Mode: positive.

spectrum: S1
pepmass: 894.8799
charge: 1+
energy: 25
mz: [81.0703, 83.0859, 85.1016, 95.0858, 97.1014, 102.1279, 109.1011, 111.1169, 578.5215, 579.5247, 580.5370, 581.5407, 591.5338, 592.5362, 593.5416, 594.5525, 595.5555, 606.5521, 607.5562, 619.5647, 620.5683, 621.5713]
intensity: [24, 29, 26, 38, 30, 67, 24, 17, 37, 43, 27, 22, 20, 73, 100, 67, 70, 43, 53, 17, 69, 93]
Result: Small ions: 111.1169 C8H15+, 109.1011 C8H13+, 102.1279 C6H16N+, 97.1014 C7H13+, 95.0858 C7H11+, 85.1016 C6H13+, 83.0859 C6H11+, 81.0703 C6H9+. The spectrum may be mixed. Retention 18.0 min.

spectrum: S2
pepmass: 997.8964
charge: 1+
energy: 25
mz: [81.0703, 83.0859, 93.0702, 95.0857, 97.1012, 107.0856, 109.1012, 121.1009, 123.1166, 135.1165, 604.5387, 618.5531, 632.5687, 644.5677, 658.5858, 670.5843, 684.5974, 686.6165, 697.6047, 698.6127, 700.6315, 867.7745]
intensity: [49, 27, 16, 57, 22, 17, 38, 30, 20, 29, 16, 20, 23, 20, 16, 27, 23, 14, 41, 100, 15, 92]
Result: Small ions: 135.1165 C10H15+, 123.1166 C9H15+, 121.1009 C9H13+, 109.1012 C8H13+, 107.0856 C8H11+, 97.1012 C7H13+, 95.0857 C7H11+, 93.0702 C7H9+, 83.0859 C6H11+, 81.0703 C6H9+. Retention 18.0 min.

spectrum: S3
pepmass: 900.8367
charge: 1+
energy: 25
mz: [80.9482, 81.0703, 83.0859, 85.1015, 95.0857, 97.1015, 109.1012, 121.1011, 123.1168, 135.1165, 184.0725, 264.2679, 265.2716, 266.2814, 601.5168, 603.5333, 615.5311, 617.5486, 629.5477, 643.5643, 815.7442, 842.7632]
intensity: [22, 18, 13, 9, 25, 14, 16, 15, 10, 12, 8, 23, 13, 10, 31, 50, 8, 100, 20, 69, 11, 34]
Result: Small ions: 135.1165 C10H15+, 123.1168 C9H15+, 121.1011 C9H13+, 109.1012 C8H13+, 97.1015 C7H13+, 95.0857 C7H11+, 85.1015 C6H13+, 83.0859 C6H11+, 81.0703 C6H9+. Retention 18.0 min.

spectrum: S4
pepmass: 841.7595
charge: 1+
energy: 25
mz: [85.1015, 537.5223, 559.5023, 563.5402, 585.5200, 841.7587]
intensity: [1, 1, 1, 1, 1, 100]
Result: Ion formula probably C53H102NaO5+. Retention 18.0 min.

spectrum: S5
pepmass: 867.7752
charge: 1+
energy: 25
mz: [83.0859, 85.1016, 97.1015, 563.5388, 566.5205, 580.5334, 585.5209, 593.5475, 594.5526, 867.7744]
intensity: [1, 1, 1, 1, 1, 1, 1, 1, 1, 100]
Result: Ion formula probably C55H104NaO5+. Retention 18.0 min.
Assigned peaks: 83.0859 C6H11+ | 85.1016 C6H13+ | 97.1015 C7H13+ | 585.5209 C37H70NaO3+ | 593.5475 C36H74NaO4+ | 867.7744 C55H104NaO5+ (precursor)

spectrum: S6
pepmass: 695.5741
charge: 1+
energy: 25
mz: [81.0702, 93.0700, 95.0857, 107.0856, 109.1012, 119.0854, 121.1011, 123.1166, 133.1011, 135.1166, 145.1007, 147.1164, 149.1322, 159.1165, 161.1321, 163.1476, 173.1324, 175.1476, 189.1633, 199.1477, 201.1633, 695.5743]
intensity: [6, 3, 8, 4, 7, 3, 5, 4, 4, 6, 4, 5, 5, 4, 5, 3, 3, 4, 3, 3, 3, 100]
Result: Formula candidates: C49H75O2+, score 0.87. Top candidate: [M+H]+ of C49H74O2. Under C49H75O2+: fragments: 201.1633 C15H21+, 199.1477 C15H19+, 189.1633 C14H21+, 175.1476 C13H19+, 173.1324 C13H17+, 163.1476 C12H19+, 161.1321 C12H17+, 159.1165 C12H15+, 149.1322 C11H17+, 147.1164 C11H15+, 145.1007 C11H13+, 135.1166 C10H15+, 133.1011 C10H13+, 123.1166 C9H15+, 121.1011 C9H13+, 119.0854 C9H11+, 109.1012 C8H13+, 107.0856 C8H11+, 95.0857 C7H11+, 93.0700 C7H9+, 81.0702 C6H9+. Retention 18.0 min.

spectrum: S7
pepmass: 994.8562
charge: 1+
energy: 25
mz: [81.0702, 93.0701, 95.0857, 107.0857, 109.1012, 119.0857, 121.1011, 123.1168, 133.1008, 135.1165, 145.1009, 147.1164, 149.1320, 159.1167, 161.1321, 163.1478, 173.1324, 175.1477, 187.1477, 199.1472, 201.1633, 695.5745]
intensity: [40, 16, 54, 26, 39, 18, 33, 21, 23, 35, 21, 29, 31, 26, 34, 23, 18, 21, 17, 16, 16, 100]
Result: Small ions: 173.1324 C13H17+, 163.1478 C12H19+, 161.1321 C12H17+, 159.1167 C12H15+, 147.1164 C11H15+, 145.1009 C11H13+, 135.1165 C10H15+, 133.1008 C10H13+, 123.1168 C9H15+, 121.1011 C9H13+, 119.0857 C9H11+, 109.1012 C8H13+, 107.0857 C8H11+, 95.0857 C7H11+, 93.0701 C7H9+, 81.0702 C6H9+. Retention 18.0 min.

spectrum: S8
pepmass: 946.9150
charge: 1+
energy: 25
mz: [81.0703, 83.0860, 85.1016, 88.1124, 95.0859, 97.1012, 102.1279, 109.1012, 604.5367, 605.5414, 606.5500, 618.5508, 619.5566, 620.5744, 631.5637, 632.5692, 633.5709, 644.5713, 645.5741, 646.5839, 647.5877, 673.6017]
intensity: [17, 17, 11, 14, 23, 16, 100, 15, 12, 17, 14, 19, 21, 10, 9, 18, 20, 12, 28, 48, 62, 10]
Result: Ion formula probably C61H120NO5+. The call may need more than this one scan. The spectrum may be mixed. Retention 18.0 min.

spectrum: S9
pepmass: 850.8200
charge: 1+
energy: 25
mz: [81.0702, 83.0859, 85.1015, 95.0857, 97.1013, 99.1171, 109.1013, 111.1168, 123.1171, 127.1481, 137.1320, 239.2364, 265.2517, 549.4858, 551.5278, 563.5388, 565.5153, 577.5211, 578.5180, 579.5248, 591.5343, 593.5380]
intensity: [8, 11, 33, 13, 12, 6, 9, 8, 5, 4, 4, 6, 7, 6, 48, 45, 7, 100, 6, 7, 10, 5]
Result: The ion is C54H108NO5+. A better scan would help confirm this. (p = 0.97). Retention 18.0 min.
Assigned peaks: 81.0702 C6H9+ | 83.0859 C6H11+ | 85.1015 C6H13+ | 95.0857 C7H11+ | 97.1013 C7H13+ | 99.1171 C7H15+ | 109.1013 C8H13+ | 111.1168 C8H15+ | 123.1171 C9H15+ | 127.1481 C9H19+ | 137.1320 C10H17+ | 239.2364 C16H31O+ | 265.2517 C18H33O+ | 563.5388 C37H71O3+

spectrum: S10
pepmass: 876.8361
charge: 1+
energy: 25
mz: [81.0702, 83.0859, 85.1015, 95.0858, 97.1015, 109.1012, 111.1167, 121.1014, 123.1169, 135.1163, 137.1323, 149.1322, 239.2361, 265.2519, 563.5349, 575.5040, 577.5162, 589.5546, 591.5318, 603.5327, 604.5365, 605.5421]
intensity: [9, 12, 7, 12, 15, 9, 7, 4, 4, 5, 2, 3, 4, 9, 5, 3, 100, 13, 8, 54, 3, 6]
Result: Ion formula probably C56H110NO5+. This ion alone may not settle the call. The spectrum may be mixed. Retention 18.0 min.

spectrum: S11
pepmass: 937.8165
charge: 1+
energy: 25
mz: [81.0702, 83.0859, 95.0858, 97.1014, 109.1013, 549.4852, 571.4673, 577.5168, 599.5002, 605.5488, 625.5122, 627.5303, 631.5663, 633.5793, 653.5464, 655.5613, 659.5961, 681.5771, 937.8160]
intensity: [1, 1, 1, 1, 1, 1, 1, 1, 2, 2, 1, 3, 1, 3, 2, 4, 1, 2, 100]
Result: Ion formula probably C59H110NaO6+. (p = 0.89). Retention 18.1 min.
Assigned peaks: 81.0702 C6H9+ | 83.0859 C6H11+ | 95.0858 C7H11+ | 97.1014 C7H13+ | 109.1013 C8H13+ | 549.4852 C33H66NaO4+ | 577.5168 C35H70NaO4+ | 599.5002 C37H68NaO4+ | 631.5663 C41H75O4+ | 633.5793 C39H78NaO4+ | 653.5464 C41H74NaO4+ | 937.8160 C59H110NaO6+ (precursor)

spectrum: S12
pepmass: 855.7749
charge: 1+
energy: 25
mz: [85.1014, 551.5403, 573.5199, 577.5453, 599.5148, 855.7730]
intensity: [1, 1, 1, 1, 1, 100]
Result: Ion formula probably C54H104NaO5+. Retention 18.1 min.
Assigned peaks: 85.1014 C6H13+ | 551.5403 C36H71O3+ | 855.7730 C54H104NaO5+ (precursor)

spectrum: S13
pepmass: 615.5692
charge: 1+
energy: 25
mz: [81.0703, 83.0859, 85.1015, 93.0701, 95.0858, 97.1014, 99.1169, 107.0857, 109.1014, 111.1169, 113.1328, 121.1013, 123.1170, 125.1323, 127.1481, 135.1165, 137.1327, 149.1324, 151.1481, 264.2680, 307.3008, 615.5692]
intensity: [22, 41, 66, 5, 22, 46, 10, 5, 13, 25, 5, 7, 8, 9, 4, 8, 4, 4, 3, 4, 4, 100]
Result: Ion formula probably C41H75O3+. (p = 0.71). Retention 18.1 min.
Assigned peaks: 81.0703 C6H9+ | 83.0859 C6H11+ | 85.1015 C6H13+ | 93.0701 C7H9+ | 95.0858 C7H11+ | 97.1014 C7H13+ | 99.1169 C7H15+ | 107.0857 C8H11+ | 109.1014 C8H13+ | 111.1169 C8H15+ | 113.1328 C8H17+ | 121.1013 C9H13+ | 123.1170 C9H15+ | 125.1323 C9H17+ | 127.1481 C9H19+ | 135.1165 C10H15+ | 137.1327 C10H17+ | 149.1324 C11H17+ | 151.1481 C11H19+ | 615.5692 C41H75O3+ (precursor)

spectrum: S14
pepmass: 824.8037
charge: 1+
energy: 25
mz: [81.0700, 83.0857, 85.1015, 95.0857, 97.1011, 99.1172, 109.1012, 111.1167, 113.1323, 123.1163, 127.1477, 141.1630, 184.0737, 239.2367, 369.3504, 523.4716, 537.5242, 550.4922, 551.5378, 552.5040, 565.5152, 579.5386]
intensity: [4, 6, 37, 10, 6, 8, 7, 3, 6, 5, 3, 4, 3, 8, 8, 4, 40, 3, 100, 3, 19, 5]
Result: The ion is C52H106NO5+. Retention 18.1 min.

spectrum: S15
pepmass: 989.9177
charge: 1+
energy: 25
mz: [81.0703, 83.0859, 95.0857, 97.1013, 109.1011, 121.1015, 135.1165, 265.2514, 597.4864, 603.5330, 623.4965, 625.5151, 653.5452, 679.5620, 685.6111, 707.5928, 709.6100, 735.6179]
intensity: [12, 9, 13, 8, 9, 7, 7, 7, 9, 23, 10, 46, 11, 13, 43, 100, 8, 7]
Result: Ion formula probably C62H121N2O6+. This ion alone may not settle the call. (p = 0.83) The spectrum may be mixed. Retention 18.1 min.
Assigned peaks: 81.0703 C6H9+ | 83.0859 C6H11+ | 95.0857 C7H11+ | 97.1013 C7H13+ | 109.1011 C8H13+ | 121.1015 C9H13+ | 135.1165 C10H15+ | 603.5330 C39H71O4+ | 625.5151 C36H69N2O6+ | 653.5452 C38H73N2O6+ | 679.5620 C40H75N2O6+ | 685.6111 C40H81N2O6+ | 707.5928 C42H79N2O6+ | 709.6100 C42H81N2O6+

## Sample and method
Source: Homo sapiens
Mass spectrometer: ABI Sciex 6600 TripleTOF
This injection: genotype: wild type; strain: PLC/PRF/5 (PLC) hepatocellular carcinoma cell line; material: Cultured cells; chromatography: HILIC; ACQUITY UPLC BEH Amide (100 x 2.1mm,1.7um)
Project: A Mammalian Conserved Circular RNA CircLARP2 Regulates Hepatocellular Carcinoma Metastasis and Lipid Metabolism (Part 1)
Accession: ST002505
